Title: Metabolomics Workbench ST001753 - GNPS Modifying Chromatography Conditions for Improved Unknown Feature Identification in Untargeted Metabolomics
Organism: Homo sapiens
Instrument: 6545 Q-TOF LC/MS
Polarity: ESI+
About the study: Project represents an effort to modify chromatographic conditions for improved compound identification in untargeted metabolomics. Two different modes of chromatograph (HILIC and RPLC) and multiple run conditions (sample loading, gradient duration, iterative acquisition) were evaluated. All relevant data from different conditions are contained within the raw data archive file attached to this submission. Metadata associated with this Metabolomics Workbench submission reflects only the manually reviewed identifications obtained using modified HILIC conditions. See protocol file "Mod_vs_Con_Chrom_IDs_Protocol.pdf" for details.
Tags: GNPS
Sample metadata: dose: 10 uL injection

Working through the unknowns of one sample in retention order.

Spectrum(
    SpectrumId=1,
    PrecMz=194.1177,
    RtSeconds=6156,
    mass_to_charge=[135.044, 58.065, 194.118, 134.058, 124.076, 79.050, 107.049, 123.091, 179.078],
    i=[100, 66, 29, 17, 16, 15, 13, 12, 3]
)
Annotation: [M]+ of C11H16NO2; best candidate, uncertain: (4-carboxyphenyl)methyl-trimethylazanium, C[N+](C)(C)Cc1ccc(C(=O)O)cc1.
Assigned peaks: 58.065: C3H8N+; 107.049: C7H7O+ (loss of C4H9NO); 124.076: C7H10NO+ (loss of C4H6O); 135.044: C8H7O2+ (loss of C3H9N); 194.118: C11H16NO2+ (precursor)
Ranked candidates for C11H16NO2 [M]+: 0.55 (4-carboxyphenyl)methyl-trimethylazanium, C[N+](C)(C)Cc1ccc(C(=O)O)cc1; 0.06 (3-carboxyphenyl)methyl-trimethylazanium, C[N+](C)(C)Cc1cccc(C(=O)O)c1; 0.39 not listed

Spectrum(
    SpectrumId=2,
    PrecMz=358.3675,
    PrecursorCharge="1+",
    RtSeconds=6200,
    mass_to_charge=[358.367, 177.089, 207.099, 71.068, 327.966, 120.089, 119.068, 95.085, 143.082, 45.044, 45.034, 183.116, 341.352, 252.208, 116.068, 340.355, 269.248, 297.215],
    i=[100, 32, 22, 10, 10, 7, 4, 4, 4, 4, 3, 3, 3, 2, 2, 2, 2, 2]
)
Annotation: Best ion formula, uncertain: C22H48NO2+.

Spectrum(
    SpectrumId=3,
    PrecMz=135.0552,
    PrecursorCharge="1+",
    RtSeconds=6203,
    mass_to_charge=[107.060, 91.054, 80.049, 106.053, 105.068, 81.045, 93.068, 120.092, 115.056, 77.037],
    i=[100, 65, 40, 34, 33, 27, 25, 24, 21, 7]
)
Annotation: Best ion formula, uncertain: C7H7N2O+. The call may need more than this one scan.
Assigned peaks: 80.049: C5H6N+ (loss of C2HNO); 81.045: C4H5N2+ (loss of C3H2O); 106.053: C6H6N2+•; 107.060: C6H7N2+ (loss of CO)

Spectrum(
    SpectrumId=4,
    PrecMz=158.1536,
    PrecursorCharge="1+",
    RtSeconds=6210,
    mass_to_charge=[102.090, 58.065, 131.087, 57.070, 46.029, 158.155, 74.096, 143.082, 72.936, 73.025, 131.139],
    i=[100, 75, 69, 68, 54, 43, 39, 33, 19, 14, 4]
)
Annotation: Likely formula C9H19NO ([M+H]+, ion C9H20NO+). This scan alone may not settle the call.
Assigned peaks: 46.029: CH4NO+; 57.070: C4H9+; 58.065: C3H8N+; 74.096: C4H12N+ (loss of C5H8O); 102.090: C5H12NO+ (loss of C4H8); 158.155: C9H20NO+ (precursor)

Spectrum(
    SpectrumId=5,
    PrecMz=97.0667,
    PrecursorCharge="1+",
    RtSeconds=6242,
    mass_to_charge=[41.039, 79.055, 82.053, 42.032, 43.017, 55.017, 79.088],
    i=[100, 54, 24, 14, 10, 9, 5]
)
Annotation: Small ions: 79.055 C6H7+, 41.039 C3H5+.

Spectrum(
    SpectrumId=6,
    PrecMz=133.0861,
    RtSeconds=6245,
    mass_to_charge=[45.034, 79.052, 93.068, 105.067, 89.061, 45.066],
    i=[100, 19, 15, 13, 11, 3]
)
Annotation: Best ion formula, uncertain: C6H13O3+. Possibly formed in the source.
Assigned peaks: 45.034: C2H5O+ (loss of C4H8O2); 89.061: C4H9O2+ (loss of C2H4O)

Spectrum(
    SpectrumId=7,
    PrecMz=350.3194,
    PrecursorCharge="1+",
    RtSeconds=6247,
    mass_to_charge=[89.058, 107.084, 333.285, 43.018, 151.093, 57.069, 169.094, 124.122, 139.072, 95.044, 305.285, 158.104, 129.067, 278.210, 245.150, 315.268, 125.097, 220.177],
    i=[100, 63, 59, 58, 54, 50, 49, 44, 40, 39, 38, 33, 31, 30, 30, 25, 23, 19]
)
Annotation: Small ions: 43.018 C2H3O+.

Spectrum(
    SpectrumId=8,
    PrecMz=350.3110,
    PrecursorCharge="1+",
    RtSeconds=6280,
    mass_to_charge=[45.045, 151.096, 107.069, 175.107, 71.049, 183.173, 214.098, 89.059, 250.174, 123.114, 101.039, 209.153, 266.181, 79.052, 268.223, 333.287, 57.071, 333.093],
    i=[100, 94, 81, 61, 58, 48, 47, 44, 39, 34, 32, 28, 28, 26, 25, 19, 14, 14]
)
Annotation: Small ions: 101.039 C8H5+, 89.059 C4H9O2+, 71.049 C4H7O+. Often a marker: 89.059 (polyethylene glycol unit); isomers are possible.

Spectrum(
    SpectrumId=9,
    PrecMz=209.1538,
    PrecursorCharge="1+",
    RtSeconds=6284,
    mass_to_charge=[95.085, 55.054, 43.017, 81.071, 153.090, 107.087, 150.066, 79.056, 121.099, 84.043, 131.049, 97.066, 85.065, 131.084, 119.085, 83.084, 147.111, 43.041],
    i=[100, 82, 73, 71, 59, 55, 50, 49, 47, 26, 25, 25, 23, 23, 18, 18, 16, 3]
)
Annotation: Best ion formula, uncertain: C13H21O2+.
Assigned peaks: 43.017: C2H3O+; 55.054: C4H7+; 81.071: C6H9+; 85.065: C5H9O+; 95.085: C7H11+; 97.066: C6H9O+; 119.085: C9H11+ (loss of C4H10O2); 131.084: C10H11+ (loss of C3H10O2); 153.090: C9H13O2+ (loss of C4H8)

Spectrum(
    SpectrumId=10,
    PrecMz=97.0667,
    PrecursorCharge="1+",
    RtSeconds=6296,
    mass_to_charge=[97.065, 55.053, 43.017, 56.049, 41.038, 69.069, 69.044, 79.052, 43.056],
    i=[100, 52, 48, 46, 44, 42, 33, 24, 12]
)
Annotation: Unknown.

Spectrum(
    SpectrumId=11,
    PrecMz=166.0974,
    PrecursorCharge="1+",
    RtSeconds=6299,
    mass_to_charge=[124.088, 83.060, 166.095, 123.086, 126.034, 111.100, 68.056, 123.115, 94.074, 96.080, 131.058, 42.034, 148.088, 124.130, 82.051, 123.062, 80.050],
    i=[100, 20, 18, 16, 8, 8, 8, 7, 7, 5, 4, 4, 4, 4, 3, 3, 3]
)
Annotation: Likely formula C8H11N3O ([M+H]+, ion C8H12N3O+).
Assigned peaks: 42.034: C2H4N+; 83.060: C4H7N2+ (loss of C4H5NO); 96.080: C6H10N+ (loss of C2H2N2O); 124.088: C6H10N3+ (loss of C2H2O)
Ranked candidates for C8H11N3O [M+H]+: 0.04 CC(=O)Nc1ccc(C)c(N)n1 (in silico); 0.04 CC(=O)Nc1nc(N)ccc1C (in silico); 0.03 CC(=O)Nc1cc(C)cc(N)n1 (in silico); 0.89 not listed

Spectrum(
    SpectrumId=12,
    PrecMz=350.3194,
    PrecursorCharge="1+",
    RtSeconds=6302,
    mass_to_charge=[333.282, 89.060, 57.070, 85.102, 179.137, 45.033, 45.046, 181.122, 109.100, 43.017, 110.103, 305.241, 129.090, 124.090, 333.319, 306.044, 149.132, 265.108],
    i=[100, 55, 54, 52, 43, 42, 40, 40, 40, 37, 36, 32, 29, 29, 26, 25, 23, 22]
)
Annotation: Small ions: 149.132 C11H17+, 89.060 C4H9O2+, 85.102 C6H13+, 57.070 C4H9+, 45.033 C2H5O+. Often a marker: 89.060 (polyethylene glycol unit); isomers are possible.

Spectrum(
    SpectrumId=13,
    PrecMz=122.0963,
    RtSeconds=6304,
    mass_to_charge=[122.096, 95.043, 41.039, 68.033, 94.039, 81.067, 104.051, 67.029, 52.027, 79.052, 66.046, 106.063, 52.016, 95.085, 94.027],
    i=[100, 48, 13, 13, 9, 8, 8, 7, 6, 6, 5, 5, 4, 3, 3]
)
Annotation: Best ion formula, uncertain: C8H12N+. The call may need more than this one scan.

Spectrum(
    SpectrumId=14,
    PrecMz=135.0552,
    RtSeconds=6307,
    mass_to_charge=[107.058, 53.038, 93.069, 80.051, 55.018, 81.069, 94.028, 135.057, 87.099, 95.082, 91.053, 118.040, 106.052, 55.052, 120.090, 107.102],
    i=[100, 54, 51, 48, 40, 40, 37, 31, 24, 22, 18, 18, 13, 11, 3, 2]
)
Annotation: The ion is C7H7N2O+.

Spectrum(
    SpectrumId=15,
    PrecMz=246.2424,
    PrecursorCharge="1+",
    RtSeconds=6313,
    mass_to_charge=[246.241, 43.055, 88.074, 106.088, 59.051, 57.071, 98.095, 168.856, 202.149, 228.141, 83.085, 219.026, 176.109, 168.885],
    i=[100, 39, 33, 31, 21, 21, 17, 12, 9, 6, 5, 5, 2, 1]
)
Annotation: The ion is C14H32NO2+.
